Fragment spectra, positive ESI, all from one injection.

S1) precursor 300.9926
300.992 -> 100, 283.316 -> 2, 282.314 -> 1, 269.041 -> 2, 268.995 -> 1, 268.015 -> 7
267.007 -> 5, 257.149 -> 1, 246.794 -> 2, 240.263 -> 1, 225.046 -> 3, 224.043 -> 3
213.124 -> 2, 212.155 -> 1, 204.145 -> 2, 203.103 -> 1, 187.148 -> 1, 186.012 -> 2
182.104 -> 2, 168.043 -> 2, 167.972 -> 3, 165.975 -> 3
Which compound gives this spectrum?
The ion is C14H9N2S3+. This scan alone may not settle the call. tR 6.9 min.

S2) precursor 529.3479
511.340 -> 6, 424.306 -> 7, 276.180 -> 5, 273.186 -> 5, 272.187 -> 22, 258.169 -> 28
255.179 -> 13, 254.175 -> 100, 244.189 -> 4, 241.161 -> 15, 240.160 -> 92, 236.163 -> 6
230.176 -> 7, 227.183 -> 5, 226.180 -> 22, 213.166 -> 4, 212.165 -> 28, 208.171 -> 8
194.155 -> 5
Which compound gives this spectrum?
[M+H]+ of C27H48N2O8; a weak lead is serratamolide D, CCCCCCCCC1CC(O)=NC(CO)C(=O)OC(CCCCCCC)CC(O)=NC(CO)C(=O)O1 or something close to it. Confidence 0.51. tR 6.6 min.
Ranked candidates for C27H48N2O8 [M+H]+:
  serratamolide D, CCCCCCCCC1CC(O)=NC(CO)C(=O)OC(CCCCCCC)CC(O)=NC(CO)C(=O)O1, p=0.39
  something else, p=0.61
Peaks:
  m/z 212.165 C12H22NO2+
  m/z 226.180 C13H24NO2+
  m/z 230.176 C12H24NO3+
  m/z 240.160 C13H22NO3+
  m/z 244.189 C13H26NO3+
  m/z 254.175 C14H24NO3+
  m/z 258.169 C13H24NO4+
  m/z 272.187 C17H24N2O+•
  m/z 276.180 C13H26NO5+
  m/z 424.306 C24H42NO5+ (C3H7NO3 lost)

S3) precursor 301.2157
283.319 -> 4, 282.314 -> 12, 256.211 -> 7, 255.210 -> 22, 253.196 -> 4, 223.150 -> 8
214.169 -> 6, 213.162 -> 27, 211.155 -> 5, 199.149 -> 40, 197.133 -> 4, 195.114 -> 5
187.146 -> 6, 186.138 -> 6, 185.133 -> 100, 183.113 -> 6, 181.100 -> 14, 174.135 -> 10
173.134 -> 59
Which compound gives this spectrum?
The ion is C20H29O2+. This scan alone may not settle the call. Confidence 0.97. tR 7.2 min.
Ranked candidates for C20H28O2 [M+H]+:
  dehydroabietic acid, CC(C)c1ccc2c(c1)CCC1C(C)(C(=O)O)CCCC21C, p=0.09
  CC(C)c1ccc2c(c1)CCC1C(C)(OC=O)CCCC21C, p=0.05
  C=C1CC2C1CC=C1C2CCC2C(C)(C(=O)O)CCCC12C, p=0.03
  something else, p=0.83
Peaks:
  m/z 185.133 C14H17+ (C6H12O2 lost)
  m/z 197.133 C15H17+ (C5H12O2 lost)
  m/z 199.149 C15H19+ (C5H10O2 lost)
  m/z 255.210 C19H27+ (CH2O2 lost)

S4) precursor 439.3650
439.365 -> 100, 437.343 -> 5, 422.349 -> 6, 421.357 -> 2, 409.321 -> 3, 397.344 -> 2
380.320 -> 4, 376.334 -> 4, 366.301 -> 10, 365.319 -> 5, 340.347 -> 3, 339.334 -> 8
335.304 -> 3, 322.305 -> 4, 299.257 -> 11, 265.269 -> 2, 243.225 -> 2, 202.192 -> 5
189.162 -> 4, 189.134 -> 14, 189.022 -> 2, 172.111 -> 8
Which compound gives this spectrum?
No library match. Candidate ion formulas, none certain: C24H47N4O3+ (35% of fragment height). tR 6.2 min.

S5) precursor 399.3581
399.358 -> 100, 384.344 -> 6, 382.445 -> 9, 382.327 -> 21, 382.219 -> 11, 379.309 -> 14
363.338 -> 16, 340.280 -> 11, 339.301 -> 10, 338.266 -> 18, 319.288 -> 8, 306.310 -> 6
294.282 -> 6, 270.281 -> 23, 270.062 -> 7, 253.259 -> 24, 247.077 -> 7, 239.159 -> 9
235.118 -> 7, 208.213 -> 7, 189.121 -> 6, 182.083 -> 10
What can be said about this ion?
Tentative composition C23H47N2O3+. This scan alone may not settle the call. tR 6.6 min.

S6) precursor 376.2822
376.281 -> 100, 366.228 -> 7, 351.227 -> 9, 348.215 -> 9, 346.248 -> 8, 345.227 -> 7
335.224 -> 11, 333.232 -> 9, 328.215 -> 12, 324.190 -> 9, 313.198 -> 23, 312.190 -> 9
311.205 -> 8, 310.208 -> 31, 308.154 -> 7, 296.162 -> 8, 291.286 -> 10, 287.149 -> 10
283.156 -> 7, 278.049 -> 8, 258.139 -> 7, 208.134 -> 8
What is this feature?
Tentative composition C21H39NNaO3+. This ion alone may not settle the call. tR 7.7 min.

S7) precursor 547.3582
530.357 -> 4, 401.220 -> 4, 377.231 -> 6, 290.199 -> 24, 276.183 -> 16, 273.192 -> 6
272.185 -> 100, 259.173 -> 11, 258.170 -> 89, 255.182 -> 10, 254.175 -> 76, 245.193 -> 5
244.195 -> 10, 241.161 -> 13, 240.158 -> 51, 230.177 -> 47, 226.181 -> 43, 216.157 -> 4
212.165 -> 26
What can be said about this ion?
Likely formula C27H50N2O9 ([M+H]+, ion C27H51N2O9+). This ion alone may not settle the call. Confidence 0.80. tR 6.1 min.
Peaks:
  m/z 226.181 C13H24NO2+
  m/z 230.177 C15H22N2+•
  m/z 240.158 C13H22NO3+
  m/z 254.175 C14H24NO3+
  m/z 258.170 C13H24NO4+
  m/z 272.185 C14H26NO4+
  m/z 276.183 C16H24N2O2+•
  m/z 290.199 C17H26N2O2+•

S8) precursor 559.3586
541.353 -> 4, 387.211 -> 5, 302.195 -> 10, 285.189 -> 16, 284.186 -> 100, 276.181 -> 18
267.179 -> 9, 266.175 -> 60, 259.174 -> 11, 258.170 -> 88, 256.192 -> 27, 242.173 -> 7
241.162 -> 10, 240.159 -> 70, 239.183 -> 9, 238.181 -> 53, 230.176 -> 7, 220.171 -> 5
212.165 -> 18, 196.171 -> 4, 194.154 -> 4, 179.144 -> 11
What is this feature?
Likely formula C28H50N2O9 ([M+H]+, ion C28H51N2O9+). Confidence 0.81. tR 6.1 min.
Peaks:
  m/z 179.144 C12H19O+
  m/z 194.154 C12H20NO+
  m/z 212.165 C12H22NO2+
  m/z 238.181 C14H24NO2+
  m/z 240.159 C13H22NO3+
  m/z 256.192 C14H26NO3+
  m/z 258.170 C13H24NO4+
  m/z 266.175 C15H24NO3+
  m/z 276.181 C13H26NO5+
  m/z 284.186 C15H26NO4+
  m/z 302.195 C15H28NO5+
  m/z 387.211 C18H31N2O7+ (C10H20O2 lost)

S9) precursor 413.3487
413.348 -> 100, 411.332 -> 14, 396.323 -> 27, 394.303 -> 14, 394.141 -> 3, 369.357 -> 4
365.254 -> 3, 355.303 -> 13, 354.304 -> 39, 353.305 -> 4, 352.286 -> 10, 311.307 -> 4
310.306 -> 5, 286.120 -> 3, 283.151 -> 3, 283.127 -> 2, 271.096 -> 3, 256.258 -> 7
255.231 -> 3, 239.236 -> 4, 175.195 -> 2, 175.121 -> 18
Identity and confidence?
Tentative composition C22H45N4O3+. tR 6.6 min.

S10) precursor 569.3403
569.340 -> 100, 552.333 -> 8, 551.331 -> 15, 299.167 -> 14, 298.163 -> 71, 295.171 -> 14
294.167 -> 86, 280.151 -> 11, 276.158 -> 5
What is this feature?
Likely formula C27H50N2O9 ([M+Na]+, ion C27H50N2NaO9+). Confidence 0.85. tR 6.1 min.
Peaks:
  m/z 276.158 C16H22NO3+
  m/z 280.151 C13H23NNaO4+
  m/z 294.167 C14H25NNaO4+
  m/z 298.163 C13H25NNaO5+
  m/z 551.331 C27H48N2NaO8+ (H2O lost)
  m/z 569.340 C27H50N2NaO9+ precursor

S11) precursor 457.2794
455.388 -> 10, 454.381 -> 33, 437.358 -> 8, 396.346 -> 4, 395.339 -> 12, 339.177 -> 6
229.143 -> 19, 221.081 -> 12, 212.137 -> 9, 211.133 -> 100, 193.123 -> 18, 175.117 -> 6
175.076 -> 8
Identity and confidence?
The ion is C24H41O8+. This scan alone may not settle the call. Confidence 0.93. tR 6.8 min.
Peaks:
  m/z 175.076 C11H11O2+
  m/z 193.123 C12H17O2+
  m/z 211.133 C12H19O3+
  m/z 221.081 C12H13O4+
  m/z 229.143 C12H21O4+

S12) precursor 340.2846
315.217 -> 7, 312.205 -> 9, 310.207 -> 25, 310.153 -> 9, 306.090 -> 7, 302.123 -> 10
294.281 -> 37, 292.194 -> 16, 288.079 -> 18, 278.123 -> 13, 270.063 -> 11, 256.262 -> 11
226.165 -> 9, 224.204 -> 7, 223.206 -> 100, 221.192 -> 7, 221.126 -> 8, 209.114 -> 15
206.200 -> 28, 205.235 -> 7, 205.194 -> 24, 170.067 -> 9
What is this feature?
The ion is C20H38NO3+. tR 7.4 min.

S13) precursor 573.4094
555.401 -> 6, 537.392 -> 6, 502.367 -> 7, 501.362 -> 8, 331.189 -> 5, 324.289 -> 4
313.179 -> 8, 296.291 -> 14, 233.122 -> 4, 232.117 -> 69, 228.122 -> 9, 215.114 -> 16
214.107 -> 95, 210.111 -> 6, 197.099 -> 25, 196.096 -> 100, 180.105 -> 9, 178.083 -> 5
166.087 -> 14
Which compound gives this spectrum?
Likely formula C30H56N2O8 ([M+H]+, ion C30H57N2O8+). Confidence 0.77. tR 7.2 min.
Ranked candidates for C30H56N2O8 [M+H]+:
  CCCCCCCCCCCCCCC(=O)NC(C(=O)OC1OC(CO)C(O)C(O)C1NC(=O)CCC)C(C)C, p=0.39
  something else, p=0.61
Peaks:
  m/z 166.087 C9H12NO2+
  m/z 196.096 C10H14NO3+
  m/z 214.107 C10H16NO4+
  m/z 228.122 C11H18NO4+
  m/z 232.117 C10H18NO5+
  m/z 313.179 C20H25O3+
  m/z 324.289 C20H38NO2+
  m/z 555.401 C30H55N2O7+ (H2O lost)

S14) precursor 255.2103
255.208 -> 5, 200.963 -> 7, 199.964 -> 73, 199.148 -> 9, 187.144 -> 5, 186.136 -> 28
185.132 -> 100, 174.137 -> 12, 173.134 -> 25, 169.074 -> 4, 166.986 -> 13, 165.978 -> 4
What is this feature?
Tentative composition C19H27+. May be an in-source fragment. Some main peaks are unassigned, so the spectrum may be mixed. tR 7.2 min.

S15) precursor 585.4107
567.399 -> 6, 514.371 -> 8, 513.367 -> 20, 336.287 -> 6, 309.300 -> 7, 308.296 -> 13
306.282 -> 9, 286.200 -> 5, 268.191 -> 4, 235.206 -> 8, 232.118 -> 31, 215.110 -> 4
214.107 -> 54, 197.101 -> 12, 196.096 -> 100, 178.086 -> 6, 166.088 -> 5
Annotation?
[M+H]+ of C31H56N2O8; a weak lead is N-Butylglucosamine ester derivative A, CCCCCCCCC=CCCCCCC(=O)NC(C(=O)OC1OC(CO)C(O)C(O)C1NC(=O)CCC)C(C)C or something close to it. Confidence 0.53. tR 7.1 min.
Ranked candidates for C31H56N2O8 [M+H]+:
  N-Butylglucosamine ester derivative A, CCCCCCCCC=CCCCCCC(=O)NC(C(=O)OC1OC(CO)C(O)C(O)C1NC(=O)CCC)C(C)C, p=0.53
  something else, p=0.47
Peaks:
  m/z 178.086 C10H12NO2+
  m/z 196.096 C10H14NO3+
  m/z 214.107 C10H16NO4+
  m/z 232.118 C10H18NO5+
  m/z 235.206 C16H27O+
  m/z 268.191 C15H26NO3+
  m/z 286.200 C15H28NO4+
  m/z 513.367 C31H49N2O4+ (H8O4 lost)
  m/z 567.399 C31H55N2O7+ (H2O lost)

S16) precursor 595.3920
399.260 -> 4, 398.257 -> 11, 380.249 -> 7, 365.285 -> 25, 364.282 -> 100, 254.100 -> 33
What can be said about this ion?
Likely formula C30H56N2O8 ([M+Na]+, ion C30H56N2NaO8+). Confidence 0.74. tR 7.3 min.
Ranked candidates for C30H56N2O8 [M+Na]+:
  CCCCCCCCCCCCCCC(=O)NC(C(=O)OC1OC(CO)C(O)C(O)C1NC(=O)CCC)C(C)C, p=0.24
  something else, p=0.76
Peaks:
  m/z 254.100 C10H17NNaO5+
  m/z 364.282 C20H39NNaO3+

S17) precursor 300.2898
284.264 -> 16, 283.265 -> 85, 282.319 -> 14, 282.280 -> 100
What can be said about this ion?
The ion is C18H38NO2+. This scan alone may not settle the call. tR 7.5 min.

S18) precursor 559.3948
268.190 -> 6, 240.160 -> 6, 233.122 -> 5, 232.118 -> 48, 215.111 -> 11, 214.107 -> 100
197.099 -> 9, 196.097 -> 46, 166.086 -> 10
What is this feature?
Tentative composition C29H55N2O8+. Confidence 0.69. tR 7.0 min.
Ranked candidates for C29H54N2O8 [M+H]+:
  CCCCCCCCCCCCCC(=O)NC(C(=O)OC1OC(CO)C(O)C(O)C1NC(=O)CCC)C(C)C, p=0.15
  something else, p=0.85
Peaks:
  m/z 166.086 C9H12NO2+
  m/z 196.097 C10H14NO3+
  m/z 214.107 C10H16NO4+
  m/z 232.118 C10H18NO5+
  m/z 240.160 C13H22NO3+
  m/z 268.190 C15H26NO3+

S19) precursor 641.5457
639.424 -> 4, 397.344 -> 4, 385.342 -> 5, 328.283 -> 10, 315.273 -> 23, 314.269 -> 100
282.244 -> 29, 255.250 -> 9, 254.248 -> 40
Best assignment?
Likely formula C37H72N2O6 ([M+H]+, ion C37H73N2O6+). This scan alone may not settle the call. Confidence 0.86. tR 7.5 min.
Peaks:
  m/z 254.248 C16H32NO+
  m/z 314.269 C18H36NO3+
  m/z 328.283 C19H38NO3+
  m/z 385.342 C22H45N2O3+
  m/z 397.344 C23H45N2O3+

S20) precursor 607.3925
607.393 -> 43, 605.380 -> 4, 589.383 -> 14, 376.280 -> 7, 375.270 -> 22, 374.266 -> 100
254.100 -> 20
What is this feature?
Tentative composition C31H56N2NaO8+. Likely class: Organooxygen compounds. This scan alone may not settle the call. Confidence 0.69. tR 7.1 min.
Ranked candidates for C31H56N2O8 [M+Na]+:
  N-Butylglucosamine ester derivative A, CCCCCCCCC=CCCCCCC(=O)NC(C(=O)OC1OC(CO)C(O)C(O)C1NC(=O)CCC)C(C)C, p=0.12
  something else, p=0.88
Peaks:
  m/z 254.100 C10H17NNaO5+
  m/z 374.266 C21H37NNaO3+
  m/z 589.383 C31H54N2NaO7+ (H2O lost)
  m/z 607.393 C31H56N2NaO8+ precursor

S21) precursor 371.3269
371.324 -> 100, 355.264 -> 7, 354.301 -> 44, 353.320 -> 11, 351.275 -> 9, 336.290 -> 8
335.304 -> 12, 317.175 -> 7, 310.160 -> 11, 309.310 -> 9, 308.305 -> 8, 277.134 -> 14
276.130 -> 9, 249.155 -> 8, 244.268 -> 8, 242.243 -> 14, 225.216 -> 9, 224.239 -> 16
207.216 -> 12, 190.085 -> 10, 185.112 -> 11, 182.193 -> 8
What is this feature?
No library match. No formula scored well. Precursor loses NH3 to 354.301, H2O + NH3 to 336.290. tR 6.0 min.

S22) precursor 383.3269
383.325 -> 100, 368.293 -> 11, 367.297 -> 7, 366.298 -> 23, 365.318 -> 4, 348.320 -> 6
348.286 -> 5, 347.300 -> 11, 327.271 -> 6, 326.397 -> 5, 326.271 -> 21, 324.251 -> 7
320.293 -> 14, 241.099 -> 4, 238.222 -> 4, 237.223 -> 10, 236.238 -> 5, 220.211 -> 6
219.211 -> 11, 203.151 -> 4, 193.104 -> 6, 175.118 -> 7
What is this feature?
Tentative composition C22H43N2O3+. tR 5.9 min.

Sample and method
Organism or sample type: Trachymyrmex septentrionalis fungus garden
Acquired on: maXis
Study design: Fungus garden samples from the ant Trachymyrmex septentrionalis were collected at several sites and extracted for untargeted LC-MS/MS. The data serve as a test set for the Network Annotation Propagation tool, with no experimental comparison.
Method: C18 reversed phase, ESI, maXis Q-TOF
Extract: dichloromethane/methanol
Material: fungus garden
Project: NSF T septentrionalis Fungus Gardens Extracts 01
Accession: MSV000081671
